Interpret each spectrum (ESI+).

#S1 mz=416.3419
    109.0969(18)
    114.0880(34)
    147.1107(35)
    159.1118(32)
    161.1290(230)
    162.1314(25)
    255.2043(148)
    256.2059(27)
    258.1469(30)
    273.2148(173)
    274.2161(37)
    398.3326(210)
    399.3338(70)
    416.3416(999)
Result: Mass differences fit H2O to 398.3326. Low-mass fragments fit 147.1107 C6H15N2O2+. Observed at 335 s.

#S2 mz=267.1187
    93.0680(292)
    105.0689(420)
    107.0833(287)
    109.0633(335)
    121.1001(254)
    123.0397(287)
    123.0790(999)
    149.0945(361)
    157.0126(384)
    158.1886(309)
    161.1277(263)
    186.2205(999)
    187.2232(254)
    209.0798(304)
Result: Ion formula probably C12H20NaO5+. The call may need more than this one scan. (p = 0.56). Observed at 404 s.

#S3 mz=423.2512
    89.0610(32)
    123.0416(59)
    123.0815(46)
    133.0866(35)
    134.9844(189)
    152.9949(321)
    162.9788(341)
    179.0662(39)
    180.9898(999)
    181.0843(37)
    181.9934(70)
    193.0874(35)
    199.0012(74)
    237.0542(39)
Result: Tentatively dibutyl 2-dibutoxyphosphorylbutanedioate, CCCCOC(=O)CC(C(=O)OCCCC)P(=O)(OCCCC)OCCCC (C20H39O7P, [M+H]+). A better scan would help confirm this. (p = 0.56). Observed at 474 s.
Annotated peaks: 134.9844 C3H4O4P+; 152.9949 C3H6O5P+; 162.9788 C4H4O5P+; 180.9898 C4H6O6P+
Ranked candidates for C20H39O7P [M+H]+: dibutyl 2-dibutoxyphosphorylbutanedioate, CCCCOC(=O)CC(C(=O)OCCCC)P(=O)(OCCCC)OCCCC, p=0.56; other, p=0.44

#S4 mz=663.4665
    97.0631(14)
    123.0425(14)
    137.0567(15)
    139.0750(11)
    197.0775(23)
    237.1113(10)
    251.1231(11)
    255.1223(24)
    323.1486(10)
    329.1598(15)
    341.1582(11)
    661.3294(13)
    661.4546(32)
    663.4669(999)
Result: Ion formula probably C33H68NaO11+. This ion alone may not settle the call. (p = 0.55). Observed at 455 s.
Annotated peaks: 139.0750 C8H11O2+; 663.4669 precursor

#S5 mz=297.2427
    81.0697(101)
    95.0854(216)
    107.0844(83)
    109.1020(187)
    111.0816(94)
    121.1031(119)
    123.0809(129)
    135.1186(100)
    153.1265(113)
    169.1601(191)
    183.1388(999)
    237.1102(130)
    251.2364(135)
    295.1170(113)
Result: Ion formula probably C18H33O3+. (p = 0.80). Observed at 450 s.
Annotated peaks: 81.0697 C6H9+; 95.0854 C7H11+; 107.0844 C8H11+; 109.1020 C8H13+; 111.0816 C7H11O+; 135.1186 C10H15+; 153.1265 C10H17O+; 169.1601 C11H21O+; 183.1388 C11H19O2+; 251.2364 C17H31O+

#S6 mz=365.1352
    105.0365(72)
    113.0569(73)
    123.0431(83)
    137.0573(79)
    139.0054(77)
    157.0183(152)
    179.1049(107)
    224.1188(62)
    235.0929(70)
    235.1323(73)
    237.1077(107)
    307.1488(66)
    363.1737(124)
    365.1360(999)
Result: Ion formula probably C20H22NaO5+. A better scan would help confirm this. Observed at 419 s.

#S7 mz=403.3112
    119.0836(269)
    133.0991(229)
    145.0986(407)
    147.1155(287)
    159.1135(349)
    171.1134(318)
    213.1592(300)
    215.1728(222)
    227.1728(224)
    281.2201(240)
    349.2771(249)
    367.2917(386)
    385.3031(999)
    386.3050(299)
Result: Mass differences fit H2O to 385.3031, 2 H2O to 367.2917, 3 H2O to 349.2771. Observed at 336 s.

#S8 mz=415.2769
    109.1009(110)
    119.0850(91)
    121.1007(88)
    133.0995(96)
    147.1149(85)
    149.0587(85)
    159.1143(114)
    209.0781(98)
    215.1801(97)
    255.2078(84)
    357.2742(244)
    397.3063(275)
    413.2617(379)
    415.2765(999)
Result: The ion is C24H40NaO4+. Class: Steroids and steroid derivatives. (p = 1.00). Observed at 390 s.
Annotated peaks: 109.1009 C8H13+; 119.0850 C9H11+; 121.1007 C9H13+; 215.1801 C16H23+; 415.2765 precursor

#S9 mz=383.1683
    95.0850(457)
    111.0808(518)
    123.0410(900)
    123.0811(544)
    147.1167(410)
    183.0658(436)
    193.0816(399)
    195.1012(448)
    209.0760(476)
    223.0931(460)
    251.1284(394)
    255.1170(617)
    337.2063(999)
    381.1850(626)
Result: Ion formula probably C19H27O8+. A better scan would help confirm this. Much of the strong signal is not assigned to this ion. Observed at 439 s.

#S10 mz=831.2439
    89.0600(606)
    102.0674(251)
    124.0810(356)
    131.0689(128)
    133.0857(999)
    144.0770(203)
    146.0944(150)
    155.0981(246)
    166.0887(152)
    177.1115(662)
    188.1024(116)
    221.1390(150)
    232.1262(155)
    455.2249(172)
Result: Low-mass fragments fit 89.0600 C4H9O2+. Commonly read as 89.0600 (polyethylene glycol unit), though other structures fit. Observed at 327 s.

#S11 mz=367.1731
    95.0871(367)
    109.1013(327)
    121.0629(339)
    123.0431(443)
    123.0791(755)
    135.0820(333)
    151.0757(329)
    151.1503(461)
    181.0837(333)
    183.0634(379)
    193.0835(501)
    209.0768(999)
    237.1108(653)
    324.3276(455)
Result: Ion formula probably C19H23N6S+. A better scan would help confirm this. Much of the strong signal is not assigned to this ion. Observed at 484 s.

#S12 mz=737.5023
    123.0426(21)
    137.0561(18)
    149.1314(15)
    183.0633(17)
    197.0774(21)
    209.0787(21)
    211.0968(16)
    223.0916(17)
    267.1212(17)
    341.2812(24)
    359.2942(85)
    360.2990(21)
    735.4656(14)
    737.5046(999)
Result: No annotation. Observed at 442 s.

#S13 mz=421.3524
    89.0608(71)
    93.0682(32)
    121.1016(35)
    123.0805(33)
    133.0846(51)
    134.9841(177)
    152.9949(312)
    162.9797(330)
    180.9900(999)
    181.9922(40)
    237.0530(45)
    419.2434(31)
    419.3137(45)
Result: Ion formula probably C23H49O6+. Much of the strong signal is not assigned to this ion. Observed at 471 s.

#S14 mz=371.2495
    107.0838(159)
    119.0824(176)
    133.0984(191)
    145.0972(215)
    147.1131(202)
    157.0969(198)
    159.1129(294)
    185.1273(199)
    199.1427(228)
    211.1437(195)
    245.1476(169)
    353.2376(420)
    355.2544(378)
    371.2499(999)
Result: Mass differences fit H2O to 353.2376. Observed at 340 s.

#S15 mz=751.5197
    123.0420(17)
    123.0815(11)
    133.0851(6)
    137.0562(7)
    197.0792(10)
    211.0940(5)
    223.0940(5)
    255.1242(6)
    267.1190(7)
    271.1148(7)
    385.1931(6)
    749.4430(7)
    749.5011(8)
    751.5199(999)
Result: Ion formula probably C37H76NaO13+. This ion alone may not settle the call. (p = 0.55). Observed at 456 s.
Annotated peaks: 133.0851 C6H13O3+; 255.1242 C13H19O5+; 751.5199 precursor

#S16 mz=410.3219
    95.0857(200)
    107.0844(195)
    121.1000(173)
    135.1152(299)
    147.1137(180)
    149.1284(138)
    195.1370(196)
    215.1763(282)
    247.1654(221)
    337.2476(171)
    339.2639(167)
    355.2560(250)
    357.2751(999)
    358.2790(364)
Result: [M+NH4]+ of C24H40O4; probably Deoxycholic acid, CC(CCC(=O)O)C1CCC2C3CCC4CC(O)CCC4(C)C3CC(O)C12C or a near isomer. Class: Steroids and steroid derivatives. (p = 0.81). Observed at 392 s.
Annotated peaks: 95.0857 C7H11+; 107.0844 C8H11+; 121.1000 C9H13+; 135.1152 C10H15+; 195.1370 C12H19O2+; 339.2639 C24H35O+; 357.2751 C24H37O2+
Ranked candidates for C24H40O4 [M+NH4]+: Deoxycholic acid, CC(CCC(=O)O)C1CCC2C3CCC4CC(O)CCC4(C)C3CC(O)C12C, p=0.39; Hyodeoxycholic acid, CC(CCC(=O)O)C1CCC2C3CC(O)C4CC(O)CCC4(C)C3CCC12C, p=0.08; ChenoDeoxyCholic acid, CC(CCC(=O)O)C1CCC2C3C(O)CC4CC(O)CCC4(C)C3CCC12C, p=0.08; CC(CCC(=O)O)C1CCC2C3CCC4CC(O)CCC4(C)C3C(O)CC12C, p=0.04; 11beta,12beta-Dihydroxy-5beta-cholan-24-oic Acid, CC(CCC(=O)O)C1CCC2C3CCC4CCCCC4(C)C3C(O)C(O)C12C, p=0.04; other, p=0.37

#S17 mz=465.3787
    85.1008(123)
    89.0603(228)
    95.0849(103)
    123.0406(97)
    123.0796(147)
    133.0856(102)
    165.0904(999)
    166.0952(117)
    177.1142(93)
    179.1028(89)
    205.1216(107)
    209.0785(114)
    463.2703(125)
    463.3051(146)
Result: Ion formula probably C25H53O7+. A better scan would help confirm this. (p = 0.73). Observed at 471 s.
Annotated peaks: 85.1008 C6H13+; 95.0849 C7H11+; 165.0904 C10H13O2+; 205.1216 C13H17O2+
Ranked candidates for C25H52O7 [M+H]+: CCCCCCCCCCCCCOCCOCCOCCOCCOCCOCCO, p=0.31; CC(C)CCCCCCCCCCOCCOCCOCCOCCOCCOCCO, p=0.03; other, p=0.66

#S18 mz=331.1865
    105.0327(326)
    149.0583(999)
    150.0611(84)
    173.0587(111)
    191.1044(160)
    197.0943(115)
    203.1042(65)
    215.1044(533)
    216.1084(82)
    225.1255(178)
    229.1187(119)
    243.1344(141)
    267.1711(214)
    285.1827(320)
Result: Tentatively Carnosol, CC(C)c1cc2c(c(O)c1O)C13CCCC(C)(C)C1CC2OC3=O or a related isomer (C20H26O4, [M+H]+). (p = 0.58). Observed at 394 s.
Annotated peaks: 105.0327 C7H5O+; 149.0583 C9H9O2+; 173.0587 C11H9O2+; 191.1044 C12H15O2+; 197.0943 C14H13O+; 203.1042 C13H15O2+; 215.1044 C14H15O2+; 225.1255 C16H17O+; 267.1711 C19H23O+; 285.1827 C19H25O2+
Ranked candidates for C20H26O4 [M+H]+: Carnosol, CC(C)c1cc2c(c(O)c1O)C13CCCC(C)(C)C1CC2OC3=O, p=0.33; CC(C)c1cc(O)c2c(c1O)C1CC3C(C)(C)CCCC23C(=O)O1, p=0.14; CC(C)c1c(O)cc2c(c1O)C1CC3C(C)(C)CCCC23C(=O)O1, p=0.05; CC(C)c1cc2c(c(O)c1O)C1C3CCC(C)(C)C1CC2OC3=O, p=0.03; other, p=0.45

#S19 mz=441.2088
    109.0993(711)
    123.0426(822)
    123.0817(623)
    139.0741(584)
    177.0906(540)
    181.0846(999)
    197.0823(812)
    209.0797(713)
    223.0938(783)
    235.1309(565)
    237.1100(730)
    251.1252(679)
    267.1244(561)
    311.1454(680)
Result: Ion formula probably C20H34NaO9+. A better scan would help confirm this. (p = 0.55). Observed at 488 s.
Annotated peaks: 177.0906 C11H13O2+; 197.0823 C10H13O4+; 267.1244 C14H19O5+

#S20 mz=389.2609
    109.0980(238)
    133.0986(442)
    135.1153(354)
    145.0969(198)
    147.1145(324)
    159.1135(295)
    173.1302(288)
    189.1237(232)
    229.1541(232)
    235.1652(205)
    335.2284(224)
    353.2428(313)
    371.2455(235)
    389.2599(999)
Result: Mass differences fit 2 H2O to 353.2428, 3 H2O to 335.2284. Observed at 354 s.

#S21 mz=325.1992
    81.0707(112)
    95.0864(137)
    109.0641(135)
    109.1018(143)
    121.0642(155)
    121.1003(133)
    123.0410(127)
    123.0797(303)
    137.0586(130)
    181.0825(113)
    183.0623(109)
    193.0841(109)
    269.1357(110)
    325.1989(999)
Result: Ion formula probably C18H29O5+. (p = 0.52). Observed at 470 s.
Annotated peaks: 81.0707 C6H9+; 95.0864 C7H11+; 109.0641 C7H9O+; 109.1018 C8H13+; 121.0642 C8H9O+; 121.1003 C9H13+; 137.0586 C8H9O2+; 193.0841 C11H13O3+; 269.1357 C14H21O5+; 325.1989 precursor

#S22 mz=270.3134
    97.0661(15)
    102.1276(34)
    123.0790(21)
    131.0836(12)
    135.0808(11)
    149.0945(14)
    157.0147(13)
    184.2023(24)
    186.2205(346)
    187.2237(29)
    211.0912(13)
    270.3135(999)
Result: Ion formula probably C18H40N+. A better scan would help confirm this. (p = 0.83). Observed at 401 s.
Annotated peaks: 102.1276 C6H16N+; 186.2205 C12H28N+; 270.3135 precursor

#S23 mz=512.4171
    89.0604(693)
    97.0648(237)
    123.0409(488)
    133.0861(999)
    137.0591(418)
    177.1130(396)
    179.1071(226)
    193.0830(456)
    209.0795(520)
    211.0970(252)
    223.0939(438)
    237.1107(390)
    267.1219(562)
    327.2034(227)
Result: Low-mass fragments fit 89.0604 C4H9O2+. Commonly read as 89.0604 (polyethylene glycol unit), though other structures fit. Observed at 448 s.

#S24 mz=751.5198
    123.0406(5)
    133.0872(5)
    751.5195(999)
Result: Ion formula probably C37H76NaO13+. This ion alone may not settle the call. (p = 0.67). Observed at 461 s.
Annotated peaks: 133.0872 C6H13O3+; 751.5195 precursor

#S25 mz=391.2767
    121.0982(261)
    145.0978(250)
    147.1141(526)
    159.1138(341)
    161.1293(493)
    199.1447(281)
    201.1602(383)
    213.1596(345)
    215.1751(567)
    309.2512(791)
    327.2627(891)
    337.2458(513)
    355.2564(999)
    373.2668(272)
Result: Tentative formulas, best first: C19H39N2O6+ (96% of fragment height). Mass differences fit H2O to 373.2668, 2 H2O to 355.2564, 3 H2O to 337.2458, CH2O2 + H2O to 327.2627. Observed at 356 s.

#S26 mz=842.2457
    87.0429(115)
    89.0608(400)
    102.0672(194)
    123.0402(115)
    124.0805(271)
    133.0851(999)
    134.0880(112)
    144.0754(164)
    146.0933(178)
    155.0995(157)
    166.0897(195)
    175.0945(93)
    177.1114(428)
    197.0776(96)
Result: Low-mass fragments fit 89.0608 C4H9O2+, 87.0429 C4H7O2+. Commonly read as 89.0608 (polyethylene glycol unit), though other structures fit. Observed at 327 s.

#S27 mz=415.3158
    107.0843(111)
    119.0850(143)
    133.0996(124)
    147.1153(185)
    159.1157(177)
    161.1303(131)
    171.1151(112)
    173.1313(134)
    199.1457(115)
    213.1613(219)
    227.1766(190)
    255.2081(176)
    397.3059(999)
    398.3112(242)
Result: [M+H-2H2O]+ of C27H46O5; probably trihydroxycholestanoic acid, CC(CCCC(C)C1CCC2C3C(O)CC4CC(O)CCC4(C)C3CC(O)C12C)C(=O)O or a near isomer. Class: Steroids and steroid derivatives. (p = 0.84). Observed at 394 s.
Annotated peaks: 107.0843 C8H11+; 119.0850 C9H11+; 133.0996 C10H13+; 147.1153 C11H15+; 159.1157 C12H15+; 171.1151 C13H15+; 173.1313 C13H17+; 199.1457 C15H19+; 213.1613 C16H21+; 227.1766 C17H23+; 255.2081 C19H27+; 397.3059 C27H41O2+
Ranked candidates for C27H46O5 [M+H-2H2O]+: trihydroxycholestanoic acid, CC(CCCC(C)C1CCC2C3C(O)CC4CC(O)CCC4(C)C3CC(O)C12C)C(=O)O, p=0.15; CC(CCCC(C)C1CC(O)C2C3C(O)CC4CC(O)CCC4(C)C3CCC12C)C(=O)O, p=0.06; CCC1C(O)C2C(CC(O)C3(C)C(C(C)CC(C)C(=O)O)CCC23)C2(C)CCC(O)CC12, p=0.04; other, p=0.75

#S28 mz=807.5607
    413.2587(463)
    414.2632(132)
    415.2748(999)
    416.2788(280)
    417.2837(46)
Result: The ion is C48H80NaO8+. Much of the strong signal is not assigned to this ion. Observed at 366 s.

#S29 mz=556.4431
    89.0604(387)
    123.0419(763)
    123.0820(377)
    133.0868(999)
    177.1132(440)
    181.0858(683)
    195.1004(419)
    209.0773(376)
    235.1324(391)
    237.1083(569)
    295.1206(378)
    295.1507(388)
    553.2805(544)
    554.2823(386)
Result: Ion formula probably C28H62NO9+. A better scan would help confirm this. Observed at 452 s.

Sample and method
Sample origin: Homo sapiens
Instrument: maXis
Study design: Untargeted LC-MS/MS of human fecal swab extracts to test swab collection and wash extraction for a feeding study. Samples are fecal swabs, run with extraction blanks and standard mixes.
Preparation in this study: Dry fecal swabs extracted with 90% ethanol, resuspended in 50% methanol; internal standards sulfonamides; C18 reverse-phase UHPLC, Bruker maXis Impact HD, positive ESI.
Run details: material: feces (swab extract); extract: 90% ethanol, resuspended in 50% methanol; method: C18 RP-UHPLC, positive ESI, Bruker maXis Impact HD
Project: feeding study
Accession: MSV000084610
